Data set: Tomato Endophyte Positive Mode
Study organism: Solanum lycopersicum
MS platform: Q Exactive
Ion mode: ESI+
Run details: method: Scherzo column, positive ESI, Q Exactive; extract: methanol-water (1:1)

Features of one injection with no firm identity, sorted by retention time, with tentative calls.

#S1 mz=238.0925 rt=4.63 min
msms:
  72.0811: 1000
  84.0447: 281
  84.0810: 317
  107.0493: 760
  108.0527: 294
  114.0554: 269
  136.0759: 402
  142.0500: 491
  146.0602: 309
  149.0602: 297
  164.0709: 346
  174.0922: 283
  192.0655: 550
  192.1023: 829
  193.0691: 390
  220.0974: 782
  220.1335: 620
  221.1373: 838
Ion formula probably C8H16NO7+. Another ion of the same compound would help confirm this.

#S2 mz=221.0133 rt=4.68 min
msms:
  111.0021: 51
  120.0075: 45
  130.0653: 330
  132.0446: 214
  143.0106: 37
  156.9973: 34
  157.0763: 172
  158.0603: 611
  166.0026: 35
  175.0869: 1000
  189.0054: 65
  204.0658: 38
Unassigned.

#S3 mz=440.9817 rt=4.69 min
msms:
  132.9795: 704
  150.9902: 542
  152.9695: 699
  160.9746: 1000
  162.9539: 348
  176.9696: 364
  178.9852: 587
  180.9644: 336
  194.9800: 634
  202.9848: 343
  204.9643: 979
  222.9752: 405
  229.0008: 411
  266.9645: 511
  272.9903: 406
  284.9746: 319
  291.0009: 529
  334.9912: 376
Reads as inorganic or metal-containing ion. Confidence 0.80.

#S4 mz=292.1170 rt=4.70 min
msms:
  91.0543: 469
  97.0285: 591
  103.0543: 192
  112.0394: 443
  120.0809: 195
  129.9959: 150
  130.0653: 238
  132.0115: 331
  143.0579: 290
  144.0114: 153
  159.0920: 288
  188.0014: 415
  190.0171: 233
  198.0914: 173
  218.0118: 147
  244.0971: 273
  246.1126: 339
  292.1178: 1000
Ion formula probably C15H18NO5+. Confidence 0.77.
Peak assignments: 91.0543 C7H7+ | 97.0285 C5H5O2+ | 103.0543 C8H7+ | 112.0394 C5H6NO2+ | 120.0809 C8H10N+ | 130.0653 C9H8N+ | 198.0914 C13H12NO+ (loss of C2H6O4) | 244.0971 C14H14NO3+ (loss of CH4O2) | 246.1126 C14H16NO3+ (loss of CH2O2) | 292.1178 C15H18NO5+ (precursor)

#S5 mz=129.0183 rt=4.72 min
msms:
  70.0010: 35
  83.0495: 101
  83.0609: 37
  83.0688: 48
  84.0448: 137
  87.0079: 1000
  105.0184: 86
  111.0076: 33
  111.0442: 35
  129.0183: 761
Ion formula probably C5H5O4+. Confidence 0.79.
Ranked candidates: 2-methylidene-1,3-dioxane-4,6-dione, C=C1OC(=O)CC(=O)O1 as [M+H]+ 0.05 | Acetonedicarboxylic acid, O=C(O)CC(=O)CC(=O)O as [M+H-H2O]+ 0.05 | 3-acetyloxy-3-oxopropanoic acid, CC(=O)OC(=O)CC(=O)O as [M+H-H2O]+ 0.04 | 1,4-dioxepine-5,7-dione, O=C1CC(=O)OC=CO1 as [M+H]+ 0.03 | not listed 0.83
Peak assignments: 87.0079 C3H3O3+ (loss of C2H2O) | 129.0183 C5H5O4+ (precursor)

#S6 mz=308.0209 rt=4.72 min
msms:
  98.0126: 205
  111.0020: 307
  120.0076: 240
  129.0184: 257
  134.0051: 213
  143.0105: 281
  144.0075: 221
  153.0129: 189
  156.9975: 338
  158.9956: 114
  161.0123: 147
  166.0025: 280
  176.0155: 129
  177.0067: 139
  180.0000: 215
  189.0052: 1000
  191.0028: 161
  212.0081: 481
Probably not a sample metabolite as such: calcium adduct ion, CaC9H15NO6Cl+. Confidence 0.65.

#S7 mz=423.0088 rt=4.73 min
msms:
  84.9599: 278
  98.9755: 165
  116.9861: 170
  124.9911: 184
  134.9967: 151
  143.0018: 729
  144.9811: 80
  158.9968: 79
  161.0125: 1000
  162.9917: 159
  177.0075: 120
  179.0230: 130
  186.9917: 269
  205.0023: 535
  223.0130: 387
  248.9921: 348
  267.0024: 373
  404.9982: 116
Reads as metal adduct ion. Confidence 0.62.

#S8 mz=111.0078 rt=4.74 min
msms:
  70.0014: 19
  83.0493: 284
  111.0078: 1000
The ion is C5H3O3+. May be an in-source fragment.

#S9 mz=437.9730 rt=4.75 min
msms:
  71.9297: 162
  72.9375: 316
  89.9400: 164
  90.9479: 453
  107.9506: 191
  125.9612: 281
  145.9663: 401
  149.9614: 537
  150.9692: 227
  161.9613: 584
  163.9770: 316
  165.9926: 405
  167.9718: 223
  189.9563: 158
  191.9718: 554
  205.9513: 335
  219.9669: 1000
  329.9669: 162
Reads as inorganic or metal-containing ion. Confidence 0.80.

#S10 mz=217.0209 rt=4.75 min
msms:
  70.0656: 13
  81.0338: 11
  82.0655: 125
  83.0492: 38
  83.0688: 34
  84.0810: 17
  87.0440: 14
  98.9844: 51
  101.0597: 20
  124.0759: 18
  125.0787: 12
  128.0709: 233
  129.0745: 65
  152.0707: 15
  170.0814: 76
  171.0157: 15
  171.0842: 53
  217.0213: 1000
No confident match or formula.

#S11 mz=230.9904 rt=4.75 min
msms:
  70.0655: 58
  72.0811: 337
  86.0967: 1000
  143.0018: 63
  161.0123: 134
Unknown.

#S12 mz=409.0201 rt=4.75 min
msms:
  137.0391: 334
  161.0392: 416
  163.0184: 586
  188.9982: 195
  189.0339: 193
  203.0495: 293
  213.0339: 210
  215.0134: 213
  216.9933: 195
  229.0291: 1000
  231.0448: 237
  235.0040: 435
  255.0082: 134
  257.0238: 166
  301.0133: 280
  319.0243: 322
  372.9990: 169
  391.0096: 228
Reads as metal adduct ion. Confidence 0.76.

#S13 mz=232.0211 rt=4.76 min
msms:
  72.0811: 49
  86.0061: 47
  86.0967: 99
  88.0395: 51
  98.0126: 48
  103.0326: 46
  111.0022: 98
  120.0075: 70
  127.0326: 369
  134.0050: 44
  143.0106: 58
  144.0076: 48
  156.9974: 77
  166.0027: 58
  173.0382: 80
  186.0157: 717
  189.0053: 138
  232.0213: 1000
C7H10N3O2S2+; most likely C7H9N3O2S2 as [M+H]+. No structure assigned. Confidence 0.85.
Peak assignments: 72.0811 C4H10N+ | 86.0061 C3H4NS+ | 88.0395 C3H6NO2+ | 103.0326 C3H7N2S+ | 111.0022 C4H3N2S+ | 127.0326 C5H7N2S+ | 173.0382 C6H9N2O2S+ (loss of CHNS) | 186.0157 C6H8N3S2+ (loss of CH2O2) | 232.0213 C7H10N3O2S2+ (precursor)

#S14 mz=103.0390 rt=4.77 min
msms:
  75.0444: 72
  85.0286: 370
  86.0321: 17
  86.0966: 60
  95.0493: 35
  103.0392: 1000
Neutral losses: H2O to 85.0286, CO to 75.0444. Low-mass fragments fit 85.0286 C4H5O2+, 75.0444 C3H7O2+.

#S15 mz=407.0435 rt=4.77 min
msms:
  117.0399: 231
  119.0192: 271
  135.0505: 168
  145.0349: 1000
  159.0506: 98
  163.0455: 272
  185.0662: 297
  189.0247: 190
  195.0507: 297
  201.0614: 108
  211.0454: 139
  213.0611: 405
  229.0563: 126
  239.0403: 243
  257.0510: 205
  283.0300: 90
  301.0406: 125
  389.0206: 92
The ion is C12H16NaO14+. Likely class: Carboxylic acids and derivatives. Another ion of the same compound would help confirm this. Confidence 0.98.
Peak assignments: 185.0662 C5H13O7+ | 189.0247 C3H9O9+ | 195.0507 C6H11O7+ | 201.0614 C5H13O8+ | 211.0454 C6H11O8+ | 213.0611 C6H13O8+ | 229.0563 C6H13O9+ | 239.0403 C7H11O9+ | 257.0510 C7H13O10+ | 283.0300 C8H11O11+ | 301.0406 C8H13O12+

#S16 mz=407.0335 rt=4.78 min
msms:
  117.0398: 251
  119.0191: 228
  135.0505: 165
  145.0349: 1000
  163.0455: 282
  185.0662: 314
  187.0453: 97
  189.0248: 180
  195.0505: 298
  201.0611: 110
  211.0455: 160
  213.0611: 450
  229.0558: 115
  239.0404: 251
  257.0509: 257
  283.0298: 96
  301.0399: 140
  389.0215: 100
Tentative formulas, best first: C14H10F3N2O9+ 0.29.

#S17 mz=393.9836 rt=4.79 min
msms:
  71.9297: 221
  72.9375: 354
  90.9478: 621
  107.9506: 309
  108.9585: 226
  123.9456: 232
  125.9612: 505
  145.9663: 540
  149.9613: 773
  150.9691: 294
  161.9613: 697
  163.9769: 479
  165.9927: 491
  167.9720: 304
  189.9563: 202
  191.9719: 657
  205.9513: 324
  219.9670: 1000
Reads as inorganic or metal-containing ion. Confidence 0.80.

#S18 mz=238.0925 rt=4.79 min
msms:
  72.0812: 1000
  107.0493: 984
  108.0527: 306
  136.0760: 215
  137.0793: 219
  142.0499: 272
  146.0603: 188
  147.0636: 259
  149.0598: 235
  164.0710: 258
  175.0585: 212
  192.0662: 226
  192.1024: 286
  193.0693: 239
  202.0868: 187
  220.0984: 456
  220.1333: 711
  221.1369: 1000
Low-mass fragments fit 72.0812 C4H10N+.

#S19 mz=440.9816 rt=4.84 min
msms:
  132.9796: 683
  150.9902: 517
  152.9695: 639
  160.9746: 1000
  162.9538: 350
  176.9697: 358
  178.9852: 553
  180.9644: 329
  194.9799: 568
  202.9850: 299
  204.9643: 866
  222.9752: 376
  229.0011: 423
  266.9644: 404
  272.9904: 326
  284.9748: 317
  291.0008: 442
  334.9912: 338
Reads as inorganic or metal-containing ion. Confidence 0.80.

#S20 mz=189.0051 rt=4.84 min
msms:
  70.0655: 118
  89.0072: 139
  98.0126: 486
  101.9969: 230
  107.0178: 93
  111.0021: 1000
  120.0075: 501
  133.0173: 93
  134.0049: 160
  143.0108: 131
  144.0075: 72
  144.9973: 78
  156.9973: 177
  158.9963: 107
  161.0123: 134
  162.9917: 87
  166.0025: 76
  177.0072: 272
Not annotated.

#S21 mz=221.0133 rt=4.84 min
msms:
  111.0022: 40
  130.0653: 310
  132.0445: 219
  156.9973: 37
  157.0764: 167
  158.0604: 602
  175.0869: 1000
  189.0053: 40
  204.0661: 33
Unassigned.

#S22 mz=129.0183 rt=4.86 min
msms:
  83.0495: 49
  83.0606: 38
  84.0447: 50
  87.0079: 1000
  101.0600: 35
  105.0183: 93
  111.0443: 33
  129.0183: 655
Ion formula probably C5H5O4+. Confidence 0.83.
Ranked candidates for C5H4O4 [M+H]+: 2-methylidene-1,3-dioxane-4,6-dione, C=C1OC(=O)CC(=O)O1 0.11 | 1,4-dioxepine-5,7-dione, O=C1CC(=O)OC=CO1 0.08 | 1,5-dioxaspiro[3.3]heptane-2,6-dione, O=C1CC2(CC(=O)O2)O1 0.05 | O=C1C=C(O)OC(=O)C1 (in silico) 0.05 | 4,5-dihydroxypyran-2-one, O=c1cc(O)c(O)co1 0.05 | not listed 0.66
Peak assignments: 87.0079 C3H3O3+ (loss of C2H2O) | 129.0183 C5H5O4+ (precursor)

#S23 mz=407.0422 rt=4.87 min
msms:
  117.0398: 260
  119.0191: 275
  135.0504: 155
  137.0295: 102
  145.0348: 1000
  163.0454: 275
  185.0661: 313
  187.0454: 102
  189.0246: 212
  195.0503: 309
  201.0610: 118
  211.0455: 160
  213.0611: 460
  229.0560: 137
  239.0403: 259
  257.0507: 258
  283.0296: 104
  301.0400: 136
The ion is C12H16NaO14+. Likely class: Carboxylic acids and derivatives. Another ion of the same compound would help confirm this. Confidence 0.91.
Peak assignments: 185.0661 C5H13O7+ | 187.0454 C4H11O8+ | 189.0246 C3H9O9+ | 195.0503 C6H11O7+ | 201.0610 C5H13O8+ | 211.0455 C6H11O8+ | 213.0611 C6H13O8+ | 229.0560 C6H13O9+ | 239.0403 C7H11O9+ | 257.0507 C7H13O10+ | 283.0296 C8H11O11+ | 301.0400 C8H13O12+

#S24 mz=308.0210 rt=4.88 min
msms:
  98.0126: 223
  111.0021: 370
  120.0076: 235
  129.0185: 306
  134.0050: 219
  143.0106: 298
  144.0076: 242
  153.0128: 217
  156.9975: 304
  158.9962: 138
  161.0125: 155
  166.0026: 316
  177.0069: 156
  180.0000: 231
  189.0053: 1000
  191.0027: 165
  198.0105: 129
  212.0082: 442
Probably not a sample metabolite as such: calcium adduct ion, CaC9H15NO6Cl+. Confidence 0.65.

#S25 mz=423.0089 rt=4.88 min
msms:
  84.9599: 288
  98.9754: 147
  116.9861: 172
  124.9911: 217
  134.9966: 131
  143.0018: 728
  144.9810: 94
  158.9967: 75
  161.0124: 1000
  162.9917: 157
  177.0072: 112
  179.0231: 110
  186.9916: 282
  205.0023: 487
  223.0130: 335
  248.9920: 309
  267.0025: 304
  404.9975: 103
Reads as metal adduct ion. Confidence 0.62.
